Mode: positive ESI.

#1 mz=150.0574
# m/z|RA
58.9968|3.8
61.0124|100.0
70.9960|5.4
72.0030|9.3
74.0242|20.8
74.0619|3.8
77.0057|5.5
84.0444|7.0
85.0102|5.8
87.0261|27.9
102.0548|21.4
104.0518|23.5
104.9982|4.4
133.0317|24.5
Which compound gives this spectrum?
Neutral losses: NH3 to 133.0317, CH2O2 to 104.0518, CH4S to 102.0548. Methionine, CSCCC(N)C(=O)O; C5H11NO2S, [M+H]+. No standard was run. Likely class: Carboxylic acids and derivatives. Retention time: 20 s.
Possible structures for C5H11NO2S [M+H]+ (probability): Methionine, CSCCC(N)C(=O)O (0.96); other (0.04)

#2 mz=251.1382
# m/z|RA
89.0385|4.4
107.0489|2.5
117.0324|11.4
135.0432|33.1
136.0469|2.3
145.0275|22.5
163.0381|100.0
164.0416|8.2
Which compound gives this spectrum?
Likely Caffeoyl putrescin, NCCCCNC(=O)C=Cc1ccc(O)c(O)c1 (C13H18N2O3, [M+H]+). Likely class: Cinnamic acids and derivatives. Retention time: 48 s.
Possible structures for C13H18N2O3 [M+H]+ (probability): Caffeoyl putrescin, NCCCCNC(=O)C=Cc1ccc(O)c(O)c1 (0.88); other (0.12)

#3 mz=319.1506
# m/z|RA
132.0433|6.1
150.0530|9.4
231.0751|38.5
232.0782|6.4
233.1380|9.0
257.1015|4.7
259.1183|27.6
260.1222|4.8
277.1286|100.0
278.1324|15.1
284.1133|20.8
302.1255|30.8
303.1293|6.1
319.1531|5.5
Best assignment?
Neutral losses: NH3 to 302.1255, H2O + NH3 to 284.1133. Tentative composition C14H19N6O3+. Retention time: 128 s.

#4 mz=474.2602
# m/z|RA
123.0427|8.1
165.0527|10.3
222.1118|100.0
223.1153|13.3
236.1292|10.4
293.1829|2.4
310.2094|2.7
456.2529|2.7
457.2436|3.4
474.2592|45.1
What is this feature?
Likely Di-dihydrocaffeoyl spermidine, O=C(CCc1ccc(O)c(O)c1)NCCCCNCCCNC(=O)CCc1ccc(O)c(O)c1 (C25H35N3O6, [M+H]+). Likely class: Phenols. Retention time: 191 s.
Possible structures for C25H35N3O6 [M+H]+ (probability): Di-dihydrocaffeoyl spermidine, O=C(CCc1ccc(O)c(O)c1)NCCCCNCCCNC(=O)CCc1ccc(O)c(O)c1 (0.80); NCCCCN(CCCNC(=O)CCc1ccc(O)c(O)c1)C(=O)CCc1ccc(O)c(O)c1 (0.06); NCCCNCCCCN(C(=O)CCc1ccc(O)c(O)c1)C(=O)CCc1ccc(O)c(O)c1 (0.03); NCCCN(CCCCNC(=O)CCc1ccc(O)c(O)c1)C(=O)CCc1ccc(O)c(O)c1 (0.03); other (0.08)

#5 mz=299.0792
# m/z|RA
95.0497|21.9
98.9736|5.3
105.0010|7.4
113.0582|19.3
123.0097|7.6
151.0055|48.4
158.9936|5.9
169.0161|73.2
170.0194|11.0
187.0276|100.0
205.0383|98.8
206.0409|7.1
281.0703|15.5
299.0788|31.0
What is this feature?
Likely calcium adduct ion: CaC12H19O6+. Retention time: 214 s.

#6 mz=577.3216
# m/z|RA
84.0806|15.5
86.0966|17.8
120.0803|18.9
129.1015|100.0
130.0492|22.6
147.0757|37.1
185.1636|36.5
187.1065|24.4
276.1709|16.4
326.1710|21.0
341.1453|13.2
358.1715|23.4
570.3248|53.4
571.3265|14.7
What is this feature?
By mass alone: 86.0966 C5H12N+, 84.0806 C5H10N+. Often a marker: 86.0966 (leucine or isoleucine immonium), 84.0806 (lysine or pipecolate immonium); isomers are possible. No formula scored well. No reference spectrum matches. Retention time: 234 s.

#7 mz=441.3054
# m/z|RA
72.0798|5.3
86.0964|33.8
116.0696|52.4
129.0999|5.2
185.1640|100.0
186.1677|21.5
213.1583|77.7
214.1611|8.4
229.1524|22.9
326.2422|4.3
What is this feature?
Ion C22H41N4O5+, likely [M+H]+ of C22H40N4O5; structure open. A better scan would help confirm this. Retention time: 241 s.

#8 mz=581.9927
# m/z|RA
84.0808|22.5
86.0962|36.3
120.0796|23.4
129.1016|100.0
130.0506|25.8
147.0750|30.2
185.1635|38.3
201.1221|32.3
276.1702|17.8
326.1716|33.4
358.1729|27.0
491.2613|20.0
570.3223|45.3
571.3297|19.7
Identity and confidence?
By mass alone: 86.0962 C5H12N+, 84.0808 C5H10N+. Often a marker: 86.0962 (leucine or isoleucine immonium), 84.0808 (lysine or pipecolate immonium); isomers are possible. No formula scored well. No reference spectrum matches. Retention time: 242 s.

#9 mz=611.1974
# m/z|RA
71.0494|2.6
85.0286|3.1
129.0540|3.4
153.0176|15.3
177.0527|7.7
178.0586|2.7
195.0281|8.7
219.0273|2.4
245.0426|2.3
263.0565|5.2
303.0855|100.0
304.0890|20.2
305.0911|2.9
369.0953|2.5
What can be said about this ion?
[M+H]+ of C28H34O15; a weak lead is Hesperidin, COc1ccc(C2CC(=O)c3c(O)cc(OC4OC(COC5OC(C)C(O)C(O)C5O)C(O)C(O)C4O)cc3O2)cc1O or something close to it. Likely class: Flavonoids. Retention time: 244 s.
Possible structures for C28H34O15 [M+H]+ (probability): Hesperidin, COc1ccc(C2CC(=O)c3c(O)cc(OC4OC(COC5OC(C)C(O)C(O)C5O)C(O)C(O)C4O)cc3O2)cc1O (0.52); Neohesperidin, COc1ccc(C2CC(=O)c3c(O)cc(OC4OC(CO)C(O)C(O)C4OC4OC(C)C(O)C(O)C4O)cc3O2)cc1O (0.15); other (0.33)

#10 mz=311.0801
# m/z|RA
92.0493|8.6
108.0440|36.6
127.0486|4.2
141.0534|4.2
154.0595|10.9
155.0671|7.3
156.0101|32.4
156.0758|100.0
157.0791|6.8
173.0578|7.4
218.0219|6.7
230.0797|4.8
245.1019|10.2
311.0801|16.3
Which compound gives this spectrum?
Likely Sulfadimethoxine, COc1cc(NS(=O)(=O)c2ccc(N)cc2)nc(OC)n1 (C12H14N4O4S, [M+H]+). Likely class: Benzene and substituted derivatives. Retention time: 262 s.
Possible structures for C12H14N4O4S [M+H]+ (probability): Sulfadimethoxine, COc1cc(NS(=O)(=O)c2ccc(N)cc2)nc(OC)n1 (0.79); sulphamoprine, COc1cc(OC)nc(NS(=O)(=O)c2ccc(N)cc2)n1 (0.09); Sulfadoxine, COc1ncnc(NS(=O)(=O)c2ccc(N)cc2)c1OC (0.05); other (0.07)

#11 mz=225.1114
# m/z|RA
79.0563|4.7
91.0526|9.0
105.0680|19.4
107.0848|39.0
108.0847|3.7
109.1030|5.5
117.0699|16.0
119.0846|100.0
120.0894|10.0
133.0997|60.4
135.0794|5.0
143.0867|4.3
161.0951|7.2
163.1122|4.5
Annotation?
Ion C12H17O4+, likely [M+H]+ of C12H16O4; structure open. A better scan would help confirm this. Retention time: 280 s.
Possible structures for C12H16O4 [M+H]+ (probability): adamantane-1,3-dicarboxylic acid, O=C(O)C12CC3CC(C1)CC(C(=O)O)(C3)C2 (0.06); CC1OC(=O)C23CC(C)(O)OC2C=CCC13 (0.06); Vibralactone B, CC(C)=CCC12C(=O)OC1CC1(CO)OC12 (0.04); other (0.84)

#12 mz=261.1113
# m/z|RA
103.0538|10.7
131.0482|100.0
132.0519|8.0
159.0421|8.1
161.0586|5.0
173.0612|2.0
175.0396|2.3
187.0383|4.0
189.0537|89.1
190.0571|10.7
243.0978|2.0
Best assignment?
[M+H]+ of C15H16O4; a weak lead is Isomeranzin, COc1ccc2ccc(=O)oc2c1CC(=O)C(C)C or something close to it. Likely class: Coumarins and derivatives. Retention time: 316 s.
Possible structures (probability): Meranzin, COc1ccc2ccc(=O)oc2c1CC(O)C(C)(C)O as [M+H-H2O]+ (0.13); Isomeranzin, COc1ccc2ccc(=O)oc2c1CC(=O)C(C)C as [M+H]+ (0.09); Meranzin, COc1ccc2ccc(=O)oc2c1CC1OC1(C)C as [M+H]+ (0.08); other (0.70)

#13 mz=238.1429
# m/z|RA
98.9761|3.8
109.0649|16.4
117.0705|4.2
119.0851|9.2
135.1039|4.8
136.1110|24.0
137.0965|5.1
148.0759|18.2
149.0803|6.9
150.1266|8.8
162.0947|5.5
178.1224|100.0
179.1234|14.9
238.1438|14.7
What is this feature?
Neutral losses: C2H4O2 to 178.1224. Ion C13H20NO3+, likely [M+H]+ of C13H19NO3; structure open. Retention time: 325 s.

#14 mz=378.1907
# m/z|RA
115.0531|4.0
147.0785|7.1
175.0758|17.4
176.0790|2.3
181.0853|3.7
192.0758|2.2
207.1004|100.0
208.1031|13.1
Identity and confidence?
Ion C20H28NO6+, likely [M+NH4]+ of C20H24O6; structure open. Retention time: 340 s.
Possible structures for C20H24O6 [M+NH4]+ (probability): COc1cc(C2CC(C)c3cc(OC)c(O)c(OC)c32)cc(OC)c1O (0.18); COc1cc(C=CC(C)c2cc(OC)c(O)c(OC)c2)cc(OC)c1O (0.09); COc1cc(C2CCCc3cc(OC)c(O)c(OC)c32)cc(OC)c1O (in silico) (0.03); other (0.70)

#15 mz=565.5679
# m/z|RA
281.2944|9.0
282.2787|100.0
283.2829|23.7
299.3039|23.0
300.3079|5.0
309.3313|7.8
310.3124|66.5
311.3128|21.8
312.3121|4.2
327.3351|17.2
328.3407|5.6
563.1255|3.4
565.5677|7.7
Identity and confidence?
[M+H]+ of C36H72N2O2; a weak lead is N-[2-(hexadecanoylamino)ethyl]octadecanamide, CCCCCCCCCCCCCCCCCC(=O)NCCNC(=O)CCCCCCCCCCCCCCC or something close to it. Likely class: Fatty Acyls. Retention time: 538 s.
Possible structures for C36H72N2O2 [M+H]+ (probability): N-[2-(hexadecanoylamino)ethyl]octadecanamide, CCCCCCCCCCCCCCCCCC(=O)NCCNC(=O)CCCCCCCCCCCCCCC (0.43); other (0.57)

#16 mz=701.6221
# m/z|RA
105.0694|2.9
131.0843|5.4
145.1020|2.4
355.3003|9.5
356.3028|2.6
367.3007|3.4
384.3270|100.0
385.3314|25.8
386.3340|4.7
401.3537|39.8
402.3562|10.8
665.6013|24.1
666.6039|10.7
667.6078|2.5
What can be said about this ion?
Neutral losses: 2 H2O to 665.6013. Tentative composition C44H81N2O4+. Likely class: Fatty Acyls. Retention time: 576 s.
Possible structures for C44H80N2O4 [M+H]+ (probability): CCCCCCC(O)CCCCCCCCCCC(=O)NCc1cccc(CNC(=O)CCCCCCCCCCC(O)CCCCCC)c1 (0.28); CCCCCCC(O)CCCCCCCCCCC(=O)NCc1ccc(CNC(=O)CCCCCCCCCCC(O)CCCCCC)cc1 (0.17); CCCCCCCC(O)CCCCCCCCCC(=O)NCc1cccc(CNC(=O)CCCCCCCCCC(O)CCCCCCC)c1 (0.03); other (0.52)

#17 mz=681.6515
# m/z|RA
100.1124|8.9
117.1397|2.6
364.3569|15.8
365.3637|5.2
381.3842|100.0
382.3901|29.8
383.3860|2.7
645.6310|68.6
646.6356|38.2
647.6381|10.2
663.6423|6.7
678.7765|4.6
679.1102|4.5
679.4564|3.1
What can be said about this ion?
Neutral losses: 2 H2O to 645.6310. [M+H]+ of C42H84N2O4; a weak lead is CCCCCCC(O)CCCCCCCCCCC(=O)NCCCCCCNC(=O)CCCCCCCCCCC(O)CCCCCC or something close to it. Likely class: Fatty Acyls. Retention time: 579 s.
Possible structures for C42H84N2O4 [M+H]+ (probability): CCCCCCC(O)CCCCCCCCCCC(=O)NCCCCCCNC(=O)CCCCCCCCCCC(O)CCCCCC (0.51); CCCCCCCCC(O)CCCCCCCCC(=O)NCCCCCCNC(=O)CCCCCCCCC(O)CCCCCCCC (0.04); other (0.45)

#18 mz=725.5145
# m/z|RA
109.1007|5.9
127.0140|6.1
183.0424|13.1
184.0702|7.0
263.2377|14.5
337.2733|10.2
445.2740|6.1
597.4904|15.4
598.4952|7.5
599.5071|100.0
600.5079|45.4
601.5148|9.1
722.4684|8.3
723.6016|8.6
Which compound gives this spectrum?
Ion formula C41H74O8P+; adduct and structure open. Retention time: 586 s.

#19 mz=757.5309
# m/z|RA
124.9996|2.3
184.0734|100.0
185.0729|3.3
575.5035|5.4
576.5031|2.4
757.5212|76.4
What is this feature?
A weak lead: SM 39:9;O2, C44H73N2O6P, [M+H]+. Retention time: 589 s.

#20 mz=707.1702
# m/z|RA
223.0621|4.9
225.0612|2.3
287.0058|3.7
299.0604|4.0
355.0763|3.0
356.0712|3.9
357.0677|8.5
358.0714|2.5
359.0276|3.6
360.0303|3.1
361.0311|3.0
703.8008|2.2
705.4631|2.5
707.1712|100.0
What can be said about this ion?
Likely siloxane background ion. A better scan would help confirm this. Retention time: 602 s.

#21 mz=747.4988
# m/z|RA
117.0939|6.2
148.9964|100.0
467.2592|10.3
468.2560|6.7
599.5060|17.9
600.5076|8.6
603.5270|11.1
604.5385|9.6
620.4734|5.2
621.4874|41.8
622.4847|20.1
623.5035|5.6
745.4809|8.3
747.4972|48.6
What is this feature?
Ion C41H73NaO8P+, likely [M+Na]+ of C41H73O8P; structure open. Likely class: Glycerophospholipids. Retention time: 610 s.
Possible structures for C41H73O8P [M+Na]+ (probability): CCCCCC=CCC=CCCCCCCCC(=O)OCC(COP(=O)(O)OCC)OC(=O)CCCCCCCC=CCC=CCCCCC (0.30); CCCC=CCC=CCCCCCCCC(=O)OCC(COP(=O)(O)OCC)OC(=O)CCCCCCCCCC=CCC=CCCCCC (0.12); CCC=CCC=CCC=CCC=CCCC(=O)OC(COC(=O)CCCCCCCCCCCCCCCCCCC)COP(=O)(O)OCC (0.05); CCCCC=CCC=CCCCCCCCC(=O)OCC(COP(=O)(O)OCC)OC(=O)CCCCCCCC=CCC=CCCCCCC (0.04); other (0.49)

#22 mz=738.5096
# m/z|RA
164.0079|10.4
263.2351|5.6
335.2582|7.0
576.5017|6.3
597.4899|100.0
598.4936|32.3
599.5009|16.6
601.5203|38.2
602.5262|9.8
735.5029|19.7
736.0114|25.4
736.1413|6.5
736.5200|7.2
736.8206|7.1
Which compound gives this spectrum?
Neutral losses: C2H8NO4P to 597.4899. Tentative composition C39H74NNaO8P+. This ion alone may not settle the call. Retention time: 614 s.

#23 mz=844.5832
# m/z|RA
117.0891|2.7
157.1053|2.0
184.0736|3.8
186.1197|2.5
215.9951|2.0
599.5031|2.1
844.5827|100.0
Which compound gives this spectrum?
Tentative composition C49H83NO8P+. Retention time: 628 s.

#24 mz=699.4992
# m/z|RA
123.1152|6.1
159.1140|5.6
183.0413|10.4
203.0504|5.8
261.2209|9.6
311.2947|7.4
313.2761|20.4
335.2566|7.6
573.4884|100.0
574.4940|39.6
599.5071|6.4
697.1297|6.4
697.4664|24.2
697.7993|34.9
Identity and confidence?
[M+H]+ of C39H71O8P; a weak lead is CCC=CCC=CCC=CCCCCCCCC(=O)OC(COC(=O)CCCCCCCCCCCCCCC)COP(=O)(O)OCC or something close to it. Likely class: Glycerophospholipids. Retention time: 631 s.
Possible structures for C39H71O8P [M+H]+ (probability): CCC=CCC=CCC=CCCCCCCCC(=O)OC(COC(=O)CCCCCCCCCCCCCCC)COP(=O)(O)OCC (0.63); CCC=CCC=CCC=CCCCCCCCC(=O)OCC(COP(=O)(O)OCC)OC(=O)CCCCCCCCCCCCCCC (in silico) (0.04); other (0.33)

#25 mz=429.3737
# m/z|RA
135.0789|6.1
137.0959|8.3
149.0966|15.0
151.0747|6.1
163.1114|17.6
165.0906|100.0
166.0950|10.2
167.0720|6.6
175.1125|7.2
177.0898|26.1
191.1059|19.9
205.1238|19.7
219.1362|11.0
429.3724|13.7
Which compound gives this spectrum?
Ion formula C29H49O2+; adduct and structure open. A better scan would help confirm this. Retention time: 639 s.

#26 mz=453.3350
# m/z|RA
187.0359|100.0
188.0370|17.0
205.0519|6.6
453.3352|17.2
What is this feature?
Tentative composition C28H46NaO3+. Retention time: 640 s.
Possible structures for C28H46O3 [M+Na]+ (probability): Cc1c(O)cc2c(c1C=O)OC(C)(CCCC(C)CCCC(C)CCCC(C)C)CC2 (0.11); Cc1cc(O)c(C=O)c2c1OC(C)(CCCC(C)CCCC(C)CCCC(C)C)CC2 (0.10); CC(=O)c1c(O)ccc2c1OC(C)(CCCC(C)CCCC(C)CCCC(C)C)CC2 (0.06); CC(=O)c1cc2c(cc1O)OC(C)(CCCC(C)CCCC(C)CCCC(C)C)CC2 (0.04); other (0.69)

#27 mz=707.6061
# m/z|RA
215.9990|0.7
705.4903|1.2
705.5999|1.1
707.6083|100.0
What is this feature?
Tentative composition C44H84ClN2S+. A better scan would help confirm this. Retention time: 664 s.

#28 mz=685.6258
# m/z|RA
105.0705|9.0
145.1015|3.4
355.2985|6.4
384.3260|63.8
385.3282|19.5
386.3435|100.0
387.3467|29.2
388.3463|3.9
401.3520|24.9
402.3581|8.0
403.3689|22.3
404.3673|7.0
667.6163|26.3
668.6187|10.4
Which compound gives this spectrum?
Neutral losses: H2O to 667.6163. Tentative composition C44H81N2O3+. Retention time: 664 s.
Possible structures for C44H80N2O3 [M+H]+ (probability): CCCCCCCCCCCCCCCCCC(=O)NCc1cccc(CNC(=O)CCCCCCCCCCC(O)CCCCCC)c1 (0.26); other (0.74)

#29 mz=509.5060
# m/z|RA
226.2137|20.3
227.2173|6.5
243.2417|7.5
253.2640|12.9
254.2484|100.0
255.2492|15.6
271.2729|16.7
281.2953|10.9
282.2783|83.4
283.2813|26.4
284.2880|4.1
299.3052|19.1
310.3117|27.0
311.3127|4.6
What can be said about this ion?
[M+H]+ of C32H64N2O2; a weak lead is N-[2-(tetradecanoylamino)ethyl]hexadecanamide, CCCCCCCCCCCCCCCC(=O)NCCNC(=O)CCCCCCCCCCCCC or something close to it. Likely class: Fatty Acyls. Retention time: 671 s.
Possible structures for C32H64N2O2 [M+H]+ (probability): N-[2-(tetradecanoylamino)ethyl]hexadecanamide, CCCCCCCCCCCCCCCC(=O)NCCNC(=O)CCCCCCCCCCCCC (0.50); other (0.50)

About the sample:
Source given for the study: food metagenome
Instrument: maXis
Material: White_potato_hash_brown_from_frozen
Extract: ethanol-water (19:1)
Food category: food_source_plant
Method: C18 reverse phase UHPLC, ESI positive, Bruker maXis impact HD
Setting: solid material, frozen
Study: GFOP - Food - Beverage - Data set 1
Keywords: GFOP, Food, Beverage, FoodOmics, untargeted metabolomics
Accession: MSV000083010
